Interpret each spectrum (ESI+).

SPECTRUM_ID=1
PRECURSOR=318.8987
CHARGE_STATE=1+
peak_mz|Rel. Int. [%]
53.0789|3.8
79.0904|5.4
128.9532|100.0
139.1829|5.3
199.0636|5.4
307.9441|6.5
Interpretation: Likely inorganic or metal-containing ion. This scan alone may not settle the call. Estimated probability 0.78. Observed at 26.6 min. CE 35.

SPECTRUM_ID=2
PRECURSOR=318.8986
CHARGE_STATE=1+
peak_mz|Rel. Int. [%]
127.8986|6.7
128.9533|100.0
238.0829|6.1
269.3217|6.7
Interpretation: Likely inorganic or metal-containing ion. Estimated probability 0.65. Observed at 27.5 min. CE 35.

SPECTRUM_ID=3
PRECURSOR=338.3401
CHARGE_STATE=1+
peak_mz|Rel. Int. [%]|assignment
57.0706|31.8|C4H9+
67.0546|28.1|C5H7+
69.0704|58.5|C5H9+
81.0704|29.2|C6H9+
83.0860|86.2|C6H11+
95.0858|49.0|C7H11+
97.1015|100.0|C7H13+
109.1016|36.6|C8H13+
128.1072|28.7|C7H14NO+
135.1169|37.7|C10H15+
219.8282|26.8|
305.7383|28.0|
Interpretation: Likely formula C22H43NO ([M+H]+, ion C22H44NO+). Estimated probability 0.94. Observed at 26.8 min. CE 35.

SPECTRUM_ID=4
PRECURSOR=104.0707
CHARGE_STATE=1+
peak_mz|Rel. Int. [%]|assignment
56.9541|45.0|
58.0658|100.0|C3H8N+ (loss of CH2O2)
60.0813|75.1|C3H10N+ (loss of CO2)
62.9296|55.4|
82.0302|50.8|
104.0708|71.7|precursor
Interpretation: Best ion formula, uncertain: C4H10NO2+. Estimated probability 0.51. Observed at 24.6 min. CE 35.
Candidates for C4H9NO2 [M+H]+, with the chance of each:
N-Ethylglycine, CCNCC(=O)O 0.31
Dimethylglycine, CN(C)CC(=O)O 0.03
other 0.66

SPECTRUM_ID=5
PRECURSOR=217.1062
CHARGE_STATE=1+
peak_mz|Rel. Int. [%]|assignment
51.9118|18.9|
61.9039|20.6|
83.0493|24.0|C5H7O+ (loss of C5H10O4)
111.0444|75.2|C6H7O2+ (loss of C4H10O3)
155.0699|100.0|C8H11O3+ (loss of C2H6O2)
173.0813|60.6|C8H13O4+ (loss of C2H4O)
217.1070|48.6|precursor
Interpretation: Likely formula C10H16O5 ([M+H]+, ion C10H17O5+). Estimated probability 0.79. Observed at 25.6 min. CE 35.
Candidates, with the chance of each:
Lactone G (AA-DEG), O=C1CCCCC(=O)OCCOCCO1 as [M+H]+ 0.30
bis(2-hydroxyethyl) hexanedioate, O=C(CCCCC(=O)OCCO)OCCO as [M+H-H2O]+ 0.17
other 0.53

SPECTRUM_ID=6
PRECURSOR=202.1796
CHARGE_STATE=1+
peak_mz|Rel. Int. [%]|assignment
62.0606|16.5|C2H8NO+ (loss of C9H16O)
94.0339|8.6|
102.0859|8.9|
102.0914|57.3|C5H12NO+ (loss of C6H12O)
127.8656|10.6|
179.0090|10.6|
202.1795|100.0|precursor
Interpretation: [M+H]+ of C11H23NO2, probably 4-Hydroxy-1-(2-hydroxyethyl)-2,2,6,6-tetramethylpiperidine, CC1(C)CC(O)CC(C)(C)N1CCO. Estimated probability 0.75. Observed at 26.0 min. CE 35.
Candidates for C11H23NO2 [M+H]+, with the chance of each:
4-Hydroxy-1-(2-hydroxyethyl)-2,2,6,6-tetramethylpiperidine, CC1(C)CC(O)CC(C)(C)N1CCO 0.75
1-(methoxymethyl)-2,2,6,6-tetramethylpiperidin-4-ol, COCN1C(C)(C)CC(O)CC1(C)C 0.03
other 0.22

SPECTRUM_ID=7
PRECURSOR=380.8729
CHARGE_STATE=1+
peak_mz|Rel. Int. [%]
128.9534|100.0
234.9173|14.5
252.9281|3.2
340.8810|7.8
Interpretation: Likely inorganic or metal-containing ion. Estimated probability 0.80. Observed at 27.1 min. CE 35.

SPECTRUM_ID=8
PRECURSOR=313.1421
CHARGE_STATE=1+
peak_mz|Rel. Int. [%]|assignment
65.9141|9.1|
91.0544|100.0|C7H7+
121.0651|10.2|C8H9O+ (loss of C11H12O3)
126.0527|9.3|
149.0233|29.1|C8H5O3+ (loss of C11H16O)
166.1231|10.6|
179.1049|9.3|
193.1333|40.5|
Interpretation: [M+H]+ of C19H20O4; a weak lead is Benzyl butyl phthalate, CCCCOC(=O)c1ccccc1C(=O)OCc1ccccc1 or something close to it. Likely class: Benzene and substituted derivatives. Estimated probability 0.57. Observed at 26.1 min. CE 35.
Candidates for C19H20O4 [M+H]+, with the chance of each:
Benzyl butyl phthalate, CCCCOC(=O)c1ccccc1C(=O)OCc1ccccc1 0.57
other 0.43

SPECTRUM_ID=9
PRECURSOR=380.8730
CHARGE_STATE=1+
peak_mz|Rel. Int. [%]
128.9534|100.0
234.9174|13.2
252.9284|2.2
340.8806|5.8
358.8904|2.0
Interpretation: Likely inorganic or metal-containing ion. Estimated probability 0.80. Observed at 26.5 min. CE 35.

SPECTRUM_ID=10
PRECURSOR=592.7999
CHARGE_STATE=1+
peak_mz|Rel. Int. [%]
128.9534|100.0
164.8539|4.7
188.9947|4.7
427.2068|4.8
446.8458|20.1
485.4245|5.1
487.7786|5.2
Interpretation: Likely inorganic or metal-containing ion. Estimated probability 0.65. Observed at 25.0 min. CE 35.

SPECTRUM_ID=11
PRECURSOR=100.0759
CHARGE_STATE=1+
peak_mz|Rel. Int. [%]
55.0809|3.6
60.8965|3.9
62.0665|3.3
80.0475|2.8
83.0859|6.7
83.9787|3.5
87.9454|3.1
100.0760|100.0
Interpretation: Best ion formula, uncertain: C5H10NO+. Possibly formed in the source. Observed at 24.8 min. CE 35.

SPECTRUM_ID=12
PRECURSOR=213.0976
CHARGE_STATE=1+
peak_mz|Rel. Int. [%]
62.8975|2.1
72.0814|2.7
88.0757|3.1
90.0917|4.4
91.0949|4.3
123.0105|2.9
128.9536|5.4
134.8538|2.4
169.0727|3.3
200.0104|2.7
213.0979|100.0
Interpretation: Composition C7H18NO4S+; not identified further. The selected precursor is its M+1 isotope peak. Observed at 25.6 min. CE 35.

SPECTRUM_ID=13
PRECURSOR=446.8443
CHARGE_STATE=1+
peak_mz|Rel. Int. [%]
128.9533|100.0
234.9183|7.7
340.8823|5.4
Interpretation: Likely inorganic or metal-containing ion. Estimated probability 0.80. Observed at 28.0 min. CE 35.

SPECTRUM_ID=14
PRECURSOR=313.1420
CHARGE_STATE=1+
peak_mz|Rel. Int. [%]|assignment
69.0790|11.6|
91.0544|100.0|C7H7+
149.0234|37.2|C8H5O3+ (loss of C11H16O)
193.1332|63.5|
281.2876|12.9|
Interpretation: [M+H]+ of C19H20O4; probably Benzyl butyl phthalate, CCCCOC(=O)c1ccccc1C(=O)OCc1ccccc1 or a near isomer. Likely class: Benzene and substituted derivatives. Estimated probability 0.87. Observed at 26.5 min. CE 35.
Candidates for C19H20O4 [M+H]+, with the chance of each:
Benzyl butyl phthalate, CCCCOC(=O)c1ccccc1C(=O)OCc1ccccc1 0.87
other 0.13

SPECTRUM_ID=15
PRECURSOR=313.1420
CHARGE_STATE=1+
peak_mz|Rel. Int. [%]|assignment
66.0960|8.9|
68.9995|9.0|
70.0457|9.9|
91.0545|100.0|C7H7+
94.1283|9.8|
149.0234|29.4|C8H5O3+ (loss of C11H16O)
165.1398|16.7|
167.0249|10.9|
193.1329|50.0|
268.2646|11.2|
310.8314|12.4|
Interpretation: [M+H]+ of C19H20O4; probably Benzyl butyl phthalate, CCCCOC(=O)c1ccccc1C(=O)OCc1ccccc1 or a near isomer. Likely class: Benzene and substituted derivatives. This scan alone may not settle the call. Estimated probability 0.80. Observed at 27.8 min. CE 35.
Candidates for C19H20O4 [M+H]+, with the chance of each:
Benzyl butyl phthalate, CCCCOC(=O)c1ccccc1C(=O)OCc1ccccc1 0.80
other 0.20

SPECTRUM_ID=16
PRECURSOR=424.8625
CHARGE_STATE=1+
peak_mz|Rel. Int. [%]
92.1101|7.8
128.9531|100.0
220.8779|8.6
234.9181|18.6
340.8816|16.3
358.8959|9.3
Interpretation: Likely inorganic or metal-containing ion. Estimated probability 0.80. Observed at 27.7 min. CE 35.

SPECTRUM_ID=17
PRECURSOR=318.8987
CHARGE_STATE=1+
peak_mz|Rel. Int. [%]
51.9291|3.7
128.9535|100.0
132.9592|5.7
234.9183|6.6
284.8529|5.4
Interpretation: Likely inorganic or metal-containing ion. Estimated probability 0.65. Observed at 25.2 min. CE 35.

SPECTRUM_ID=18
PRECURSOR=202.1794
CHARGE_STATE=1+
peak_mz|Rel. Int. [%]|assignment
58.9800|9.8|
62.0603|10.3|C2H8NO+ (loss of C9H16O)
77.0493|9.2|
102.0915|70.7|C5H12NO+ (loss of C6H12O)
109.0504|13.4|
202.1796|100.0|precursor
Interpretation: [M+H]+ of C11H23NO2, probably 4-Hydroxy-1-(2-hydroxyethyl)-2,2,6,6-tetramethylpiperidine, CC1(C)CC(O)CC(C)(C)N1CCO. Estimated probability 0.77. Observed at 25.0 min. CE 35.
Candidates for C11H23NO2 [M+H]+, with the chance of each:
4-Hydroxy-1-(2-hydroxyethyl)-2,2,6,6-tetramethylpiperidine, CC1(C)CC(O)CC(C)(C)N1CCO 0.77
other 0.23

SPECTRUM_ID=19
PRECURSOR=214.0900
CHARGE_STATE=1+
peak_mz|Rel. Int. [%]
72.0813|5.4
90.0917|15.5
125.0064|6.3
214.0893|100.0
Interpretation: Best ion formula, uncertain: C7H18NO4S+. The selected precursor is its M+2 isotope peak. Estimated probability 0.82. Observed at 26.9 min. CE 35.

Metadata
Organism: Mus musculus
Acquired on: Thermo Q Exactive Orbitrap
Genotype: Akita (diabetic dam)
Material: placenta
Method: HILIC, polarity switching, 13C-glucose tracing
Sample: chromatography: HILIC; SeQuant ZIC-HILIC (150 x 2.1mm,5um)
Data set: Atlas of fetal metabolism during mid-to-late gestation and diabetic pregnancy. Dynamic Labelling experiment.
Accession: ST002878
